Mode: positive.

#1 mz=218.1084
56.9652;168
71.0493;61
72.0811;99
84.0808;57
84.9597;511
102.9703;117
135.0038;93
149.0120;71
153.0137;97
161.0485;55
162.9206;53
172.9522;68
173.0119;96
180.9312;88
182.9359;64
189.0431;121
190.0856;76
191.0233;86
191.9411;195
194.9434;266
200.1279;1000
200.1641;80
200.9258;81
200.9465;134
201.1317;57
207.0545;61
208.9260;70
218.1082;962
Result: No annotation. Retention 1.7 min.

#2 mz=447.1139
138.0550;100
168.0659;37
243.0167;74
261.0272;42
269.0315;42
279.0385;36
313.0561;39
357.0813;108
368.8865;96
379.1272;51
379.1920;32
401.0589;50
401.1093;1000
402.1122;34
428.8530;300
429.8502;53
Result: Losses from the precursor: CH2O2 to 401.1093. Small ions: 138.0550 C7H8NO2+. Retention 1.9 min.

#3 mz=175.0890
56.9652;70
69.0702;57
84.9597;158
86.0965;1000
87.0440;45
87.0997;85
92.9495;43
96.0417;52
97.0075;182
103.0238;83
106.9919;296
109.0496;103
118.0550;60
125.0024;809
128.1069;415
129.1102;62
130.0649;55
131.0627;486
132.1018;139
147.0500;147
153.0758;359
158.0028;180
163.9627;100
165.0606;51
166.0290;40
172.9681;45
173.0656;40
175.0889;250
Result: Small ions: 128.1069 C7H14NO+, 86.0965 C5H12N+, 69.0702 C5H9+. Retention 2.0 min.

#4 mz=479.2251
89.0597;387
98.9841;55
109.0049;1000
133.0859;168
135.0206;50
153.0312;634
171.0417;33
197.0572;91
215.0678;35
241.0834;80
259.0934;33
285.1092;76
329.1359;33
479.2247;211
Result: Likely formula C18H39O12P ([M+H]+, ion C18H40O12P+). Likely class: Organic phosphonic acids and derivatives. (p = 0.90). Retention 2.2 min.
Candidates for C18H39O12P [M+H]+, with the chance of each: O=P(O)(O)CCOCCOCCOCCOCCOCCOCCOCCOCCO (in silico), p=0.16 | tris[2-[2-(2-hydroxyethoxy)ethoxy]ethyl] phosphite, OCCOCCOCCOP(OCCOCCOCCO)OCCOCCOCCO, p=0.10 | none of these, p=0.74
Annotated peaks: 89.0597: C4H9O2+ | 98.9841: H4O4P+ | 109.0049: C2H6O3P+ | 135.0206: C4H8O3P+ | 153.0312: C4H10O4P+ | 197.0572: C6H14O5P+ | 241.0834: C8H18O6P+ | 285.1092: C10H22O7P+ | 479.2247: C18H40O12P+ precursor

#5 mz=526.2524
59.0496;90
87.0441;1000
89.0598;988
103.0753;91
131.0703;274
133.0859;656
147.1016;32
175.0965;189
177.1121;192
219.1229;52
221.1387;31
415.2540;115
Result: Small ions: 131.0703 C6H11O3+, 103.0753 C5H11O2+, 89.0598 C4H9O2+, 87.0441 C4H7O2+, 59.0496 C3H7O+. Retention 2.3 min.

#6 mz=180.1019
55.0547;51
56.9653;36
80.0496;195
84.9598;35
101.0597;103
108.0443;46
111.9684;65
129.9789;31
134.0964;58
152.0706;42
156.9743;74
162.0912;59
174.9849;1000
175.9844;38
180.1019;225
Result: The ion is C10H14NO2+. Much of the strong signal is not assigned to this ion. Retention 2.5 min.

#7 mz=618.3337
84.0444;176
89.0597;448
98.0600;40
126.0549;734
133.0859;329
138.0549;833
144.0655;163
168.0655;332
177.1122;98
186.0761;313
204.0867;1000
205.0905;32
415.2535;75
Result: Likely formula C26H51NO15 ([M+H]+, ion C26H52NO15+). (p = 0.89). Retention 2.5 min.
Candidates for C26H51NO15 [M+H]+, with the chance of each: CC(=O)NC1C(OCCOCCOCCOCCOCCOCCOCCOCCOCCO)OC(CO)C(O)C1O (in silico), p=0.19 | none of these, p=0.81
Annotated peaks: 84.0444: C4H6NO+ | 89.0597: C4H9O2+ | 126.0549: C6H8NO2+ | 138.0549: C7H8NO2+ | 144.0655: C6H10NO3+ | 168.0655: C8H10NO3+ | 177.1122: C8H17O4+ | 186.0761: C8H12NO4+ | 204.0867: C8H14NO5+ | 415.2535: C18H39O10+

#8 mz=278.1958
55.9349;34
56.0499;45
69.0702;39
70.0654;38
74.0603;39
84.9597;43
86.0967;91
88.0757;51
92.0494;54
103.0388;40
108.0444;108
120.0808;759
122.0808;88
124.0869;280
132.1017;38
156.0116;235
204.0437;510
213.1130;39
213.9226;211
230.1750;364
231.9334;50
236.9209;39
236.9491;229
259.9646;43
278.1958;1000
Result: Small ions: 124.0869 C6H10N3+, 122.0808 C4H12NO3+, 103.0388 C4H7O3+, 88.0757 C4H10NO+, 86.0967 C5H12N+, 74.0603 C3H8NO+, 70.0654 C4H8N+, 69.0702 C5H9+, 56.0499 C3H6N+. Retention 2.5 min.

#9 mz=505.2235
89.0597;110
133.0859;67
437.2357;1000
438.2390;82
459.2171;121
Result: Losses from the precursor: CH2O2 to 459.2171. Small ions: 89.0597 C4H9O2+. Retention 2.6 min.

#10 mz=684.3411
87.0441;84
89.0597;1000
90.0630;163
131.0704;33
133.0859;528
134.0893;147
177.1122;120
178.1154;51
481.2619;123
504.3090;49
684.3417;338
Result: Likely formula C28H55NO16 ([M+Na]+, ion C28H55NNaO16+). Likely class: Organooxygen compounds. This ion alone may not settle the call. (p = 0.83). Retention 2.6 min.
Annotated peaks: 87.0441: C4H7O2+ | 89.0597: C4H9O2+ | 177.1122: C8H17O4+ | 481.2619: C20H42NaO11+ | 684.3417: C28H55NNaO16+ precursor

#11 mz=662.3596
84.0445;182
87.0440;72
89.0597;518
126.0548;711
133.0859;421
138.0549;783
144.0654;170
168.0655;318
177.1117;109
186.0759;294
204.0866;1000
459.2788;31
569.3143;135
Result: Tentative composition C28H56NO16+. This ion alone may not settle the call. (p = 0.86). Retention 2.6 min.
Annotated peaks: 84.0445: C4H6NO+ | 87.0440: C4H7O2+ | 89.0597: C4H9O2+ | 126.0548: C6H8NO2+ | 138.0549: C7H8NO2+ | 144.0654: C6H10NO3+ | 168.0655: C8H10NO3+ | 177.1117: C8H17O4+ | 186.0759: C8H12NO4+ | 204.0866: C8H14NO5+ | 569.3143: C26H49O13+ loss of C2H7NO3

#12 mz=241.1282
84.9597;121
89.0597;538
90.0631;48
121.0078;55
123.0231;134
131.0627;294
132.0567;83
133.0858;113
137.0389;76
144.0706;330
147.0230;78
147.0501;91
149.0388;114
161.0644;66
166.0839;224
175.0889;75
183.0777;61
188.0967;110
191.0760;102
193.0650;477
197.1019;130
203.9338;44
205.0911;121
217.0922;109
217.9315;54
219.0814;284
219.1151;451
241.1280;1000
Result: Small ions: 89.0597 C4H9O2+. Retention 2.7 min.

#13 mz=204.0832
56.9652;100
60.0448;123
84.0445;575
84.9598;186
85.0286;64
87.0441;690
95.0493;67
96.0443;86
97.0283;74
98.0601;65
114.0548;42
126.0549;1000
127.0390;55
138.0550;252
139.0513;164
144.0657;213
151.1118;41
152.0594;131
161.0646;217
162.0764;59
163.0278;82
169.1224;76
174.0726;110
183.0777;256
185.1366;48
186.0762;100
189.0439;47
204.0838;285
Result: Losses from the precursor: CH2O to 174.0726. Small ions: 60.0448 C2H6NO+. Retention 2.8 min.

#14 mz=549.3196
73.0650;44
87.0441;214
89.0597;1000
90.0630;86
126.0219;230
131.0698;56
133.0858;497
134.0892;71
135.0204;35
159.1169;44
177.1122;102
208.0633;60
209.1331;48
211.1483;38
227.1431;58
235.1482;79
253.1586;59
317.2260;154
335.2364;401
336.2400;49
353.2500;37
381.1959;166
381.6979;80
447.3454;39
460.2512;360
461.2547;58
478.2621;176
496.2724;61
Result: Tentative composition C26H49N2O8S+. Likely class: Steroids and steroid derivatives. (p = 0.67). Retention 3.2 min.
Candidates for C26H45NO8S [M+NH4]+, with the chance of each: CC(CCC(=O)NCCS(=O)(=O)O)C1CCC2C3C(O)CC4C(O)C(O)CCC4(C)C3CC(O)C12C, p=0.07 | CC(CCC(=O)NCCS(=O)(=O)O)C1CCC2(O)C3C(O)CC4CC(O)CC(O)C4(C)C3CCC12C, p=0.03 | none of these, p=0.90
Annotated peaks: 73.0650: C4H9O+ | 87.0441: C4H7O2+ | 89.0597: C4H9O2+ | 126.0219: C2H8NO3S+ | 131.0698: C6H11O3+ | 159.1169: C12H15+ | 177.1122: C8H17O4+ | 208.0633: C7H14NO4S+ | 209.1331: C16H17+ | 227.1431: C16H19O+ | 317.2260: C16H33N2O2S+ | 381.1959: C17H33O7S+ | 460.2512: C26H38NO4S+ loss of H11NO4 | 478.2621: C26H40NO5S+ loss of H9NO3 | 496.2724: C26H42NO6S+ loss of 2 H2O + NH3

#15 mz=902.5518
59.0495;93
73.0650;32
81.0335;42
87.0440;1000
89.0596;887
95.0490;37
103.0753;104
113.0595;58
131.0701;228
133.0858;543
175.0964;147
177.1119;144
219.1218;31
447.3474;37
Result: Tentative composition C39H84NO21+. (p = 0.61). Retention 3.5 min.
Annotated peaks: 59.0495: C3H7O+ | 81.0335: C5H5O+ | 87.0440: C4H7O2+ | 89.0596: C4H9O2+ | 103.0753: C5H11O2+ | 113.0595: C6H9O2+ | 131.0701: C6H11O3+ | 175.0964: C8H15O4+ | 177.1119: C8H17O4+

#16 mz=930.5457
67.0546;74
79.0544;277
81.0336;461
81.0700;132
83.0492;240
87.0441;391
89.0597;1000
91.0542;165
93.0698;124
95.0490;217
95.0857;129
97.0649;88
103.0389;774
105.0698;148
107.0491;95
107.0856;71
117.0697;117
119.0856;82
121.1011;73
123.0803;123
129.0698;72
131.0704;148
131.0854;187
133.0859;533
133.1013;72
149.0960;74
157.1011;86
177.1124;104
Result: Tentative composition C42H76N9O14+. This ion alone may not settle the call. (p = 0.56). Retention 3.5 min.
Annotated peaks: 67.0546: C5H7+ | 79.0544: C6H7+ | 81.0336: C5H5O+ | 81.0700: C6H9+ | 83.0492: C5H7O+ | 87.0441: C4H7O2+ | 89.0597: C4H9O2+ | 91.0542: C7H7+ | 93.0698: C7H9+ | 95.0490: C6H7O+ | 95.0857: C7H11+ | 97.0649: C6H9O+ | 103.0389: C4H7O3+ | 105.0698: C8H9+ | 107.0491: C7H7O+ | 107.0856: C8H11+ | 117.0697: C9H9+ | 119.0856: C9H11+ | 121.1011: C9H13+ | 123.0803: C8H11O+ | 129.0698: C10H9+ | 131.0704: C6H11O3+ | 131.0854: C10H11+ | 149.0960: C10H13O+ | 157.1011: C12H13+ | 177.1124: C8H17O4+

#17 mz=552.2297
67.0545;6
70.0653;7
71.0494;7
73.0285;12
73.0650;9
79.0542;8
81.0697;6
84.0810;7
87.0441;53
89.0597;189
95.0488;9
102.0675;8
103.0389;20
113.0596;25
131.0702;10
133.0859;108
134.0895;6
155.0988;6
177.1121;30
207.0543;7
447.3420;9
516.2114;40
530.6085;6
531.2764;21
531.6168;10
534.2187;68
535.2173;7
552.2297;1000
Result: Losses from the precursor: H2O to 534.2187. Small ions: 131.0702 C6H11O3+, 113.0596 C6H9O2+, 103.0389 C4H7O3+, 89.0597 C4H9O2+, 87.0441 C4H7O2+, 73.0285 C3H5O2+. Retention 3.7 min.

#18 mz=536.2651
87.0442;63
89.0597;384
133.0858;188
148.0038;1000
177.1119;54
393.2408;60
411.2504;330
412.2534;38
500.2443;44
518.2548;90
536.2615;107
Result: [M+Na]+ of C26H43NO7S; probably CC(CCC(=O)NCCS(=O)(=O)O)C1CCC2C3C(O)CC4CC(=O)CCC4(C)C3CC(O)C12C or a near isomer. Likely class: Steroids and steroid derivatives. (p = 0.74). Retention 3.7 min.
Candidates for C26H43NO7S [M+Na]+, with the chance of each: CC(CCC(=O)NCCS(=O)(=O)O)C1CCC2C3C(O)CC4CC(=O)CCC4(C)C3CC(O)C12C, p=0.27 | none of these, p=0.73
Annotated peaks: 87.0442: C4H7O2+ | 411.2504: C24H36NaO4+ | 518.2548: C26H41NNaO6S+ loss of H2O | 536.2615: C26H43NNaO7S+ precursor

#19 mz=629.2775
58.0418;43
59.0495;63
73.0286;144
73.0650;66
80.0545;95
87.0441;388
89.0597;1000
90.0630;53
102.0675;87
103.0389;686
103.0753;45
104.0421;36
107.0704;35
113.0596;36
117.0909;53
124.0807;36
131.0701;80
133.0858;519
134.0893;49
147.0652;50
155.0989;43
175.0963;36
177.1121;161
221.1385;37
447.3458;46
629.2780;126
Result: Formula candidates: C30H45O14+ 0.31; C23H50O17P+ 0.24. Small ions: 103.0389 C4H7O3+, 89.0597 C4H9O2+, 87.0441 C4H7O2+, 73.0650 C4H9O+, 73.0286 C3H5O2+, 59.0495 C3H7O+. Retention 3.8 min.

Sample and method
Source: Homo sapiens
Instrument: Q Exactive
Study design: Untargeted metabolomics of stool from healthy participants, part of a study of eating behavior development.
This injection: method: C18 RP-UHPLC, Q Exactive, positive mode; clinical group: healthy; extract: ethanol-water (9:1); material: stool
Dataset: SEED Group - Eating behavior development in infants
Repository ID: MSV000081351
